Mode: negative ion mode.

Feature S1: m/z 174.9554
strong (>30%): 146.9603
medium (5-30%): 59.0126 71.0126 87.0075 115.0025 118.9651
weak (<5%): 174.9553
Likely inorganic or metal-containing ion. Confidence 0.80. RT = 770 s CE 30.

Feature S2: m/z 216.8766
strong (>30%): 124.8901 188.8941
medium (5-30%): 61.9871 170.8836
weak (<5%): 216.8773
Likely inorganic or metal-containing ion. Confidence 0.80. RT = 771 s CE 30.

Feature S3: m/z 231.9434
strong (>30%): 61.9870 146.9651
Probably not a sample metabolite as such: salt cluster ion, N3O9Na2-. Confidence 0.97. RT = 768 s CE 30.

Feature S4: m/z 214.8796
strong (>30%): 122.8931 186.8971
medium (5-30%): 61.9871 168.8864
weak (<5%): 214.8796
Likely inorganic or metal-containing ion. Confidence 0.80. RT = 769 s CE 30.

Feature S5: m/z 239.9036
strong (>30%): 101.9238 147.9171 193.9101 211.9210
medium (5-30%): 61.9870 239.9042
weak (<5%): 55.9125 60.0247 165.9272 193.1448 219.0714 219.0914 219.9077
Likely inorganic or metal-containing ion. Confidence 0.80. RT = 770 s CE 30.

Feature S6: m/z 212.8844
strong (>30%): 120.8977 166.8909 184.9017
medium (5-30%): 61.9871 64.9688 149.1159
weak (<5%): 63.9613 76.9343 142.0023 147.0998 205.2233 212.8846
Likely inorganic or metal-containing ion. Confidence 0.80. RT = 771 s CE 30.

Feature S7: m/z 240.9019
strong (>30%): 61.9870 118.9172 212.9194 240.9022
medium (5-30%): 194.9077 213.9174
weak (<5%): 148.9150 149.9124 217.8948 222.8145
Likely inorganic or metal-containing ion. Confidence 0.80. RT = 769 s CE 30.

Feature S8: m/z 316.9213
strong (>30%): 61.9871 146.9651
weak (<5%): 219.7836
Likely inorganic or metal-containing ion. Confidence 0.65. RT = 767 s CE 30.

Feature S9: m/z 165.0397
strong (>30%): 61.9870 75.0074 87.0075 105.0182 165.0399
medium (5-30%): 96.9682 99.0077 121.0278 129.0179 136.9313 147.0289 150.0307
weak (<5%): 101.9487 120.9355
Mass differences fit H2O to 147.0289, 2 H2O to 129.0179, C2H4O2 to 105.0182. Formula candidates: C5H9O6- (52% of fragment height). Under C5H9O6-: assigned ions: 147.0289 C5H7O5-, 129.0179 C5H5O4-, 105.0182 C3H5O4-, 99.0077 C4H3O3-, 87.0075 C3H3O3-, 75.0074 C2H3O3-. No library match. RT = 770 s CE 30.

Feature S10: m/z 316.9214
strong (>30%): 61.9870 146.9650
Likely inorganic or metal-containing ion. Confidence 0.65. RT = 770 s CE 30.

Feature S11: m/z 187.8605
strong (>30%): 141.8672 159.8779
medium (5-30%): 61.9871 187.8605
Likely inorganic or metal-containing ion. Confidence 0.80. RT = 768 s CE 30.

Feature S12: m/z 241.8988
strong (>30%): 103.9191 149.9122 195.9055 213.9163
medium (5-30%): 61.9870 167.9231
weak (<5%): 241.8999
Likely inorganic or metal-containing ion. Confidence 0.80. RT = 769 s CE 30.

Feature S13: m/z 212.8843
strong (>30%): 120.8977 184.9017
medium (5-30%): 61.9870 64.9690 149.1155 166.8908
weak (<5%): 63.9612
Likely inorganic or metal-containing ion. Confidence 0.80. RT = 767 s CE 30.

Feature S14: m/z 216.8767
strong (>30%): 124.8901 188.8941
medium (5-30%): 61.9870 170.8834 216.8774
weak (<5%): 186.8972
Likely inorganic or metal-containing ion. Confidence 0.80. RT = 767 s CE 30.

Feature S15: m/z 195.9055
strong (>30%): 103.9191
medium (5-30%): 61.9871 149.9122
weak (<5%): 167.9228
Likely inorganic or metal-containing ion. Confidence 0.80. RT = 768 s CE 30.

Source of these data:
Sample origin: Arabidopsis thaliana
Mass spectrometer: Thermo Q Exactive HF hybrid Orbitrap
Method: HILIC amide, negative mode
Material: plant tissue
Dataset: Arabidopsis Nit1 knockout metabolomics
